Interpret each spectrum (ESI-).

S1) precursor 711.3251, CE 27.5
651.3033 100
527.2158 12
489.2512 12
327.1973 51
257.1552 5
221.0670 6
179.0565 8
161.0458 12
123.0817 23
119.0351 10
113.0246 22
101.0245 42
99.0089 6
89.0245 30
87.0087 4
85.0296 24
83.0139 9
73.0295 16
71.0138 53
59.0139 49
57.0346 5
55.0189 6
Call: Mass differences fit C2H4O2 to 651.3033. Small ions: 161.0458 C6H9O5-, 123.0817 C8H11O-, 119.0351 C4H7O4-, 113.0246 C5H5O3-, 101.0245 C4H5O3-, 99.0089 C4H3O3-, 89.0245 C3H5O3-, 85.0296 C4H5O2-, 83.0139 C4H3O2-, 73.0295 C3H5O2-, 71.0138 C3H3O2-, 59.0139 C2H3O2-, 57.0346 C3H5O-, 55.0189 C3H3O-. Formula candidates: C35H51O15-, score 0.25.

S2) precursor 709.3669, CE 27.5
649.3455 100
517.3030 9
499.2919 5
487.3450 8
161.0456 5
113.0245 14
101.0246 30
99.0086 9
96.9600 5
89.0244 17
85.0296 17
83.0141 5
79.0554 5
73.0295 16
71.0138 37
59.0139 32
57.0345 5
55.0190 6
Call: Mass differences fit C2H4O2 to 649.3455. Small ions: 161.0456 C6H9O5-, 113.0245 C5H5O3-, 101.0246 C4H5O3-, 99.0086 C4H3O3-, 89.0244 C3H5O3-, 85.0296 C4H5O2-, 83.0141 C4H3O2-, 73.0295 C3H5O2-, 71.0138 C3H3O2-, 59.0139 C2H3O2-, 55.0190 C3H3O-.

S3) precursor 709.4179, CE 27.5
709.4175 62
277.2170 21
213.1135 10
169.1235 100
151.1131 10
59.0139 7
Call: Small ions: 169.1235 C10H17O2-, 151.1131 C10H15O-, 59.0139 C2H3O2-. Formula candidates: C38H61O12-, score 0.42.

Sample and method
Source given for the study: Crataegus pinnatifida
Mass spectrometer: Q Exactive
Data set: Reference metabolome of Crataegus pinnatifida, several tissues, redundant spectra removed
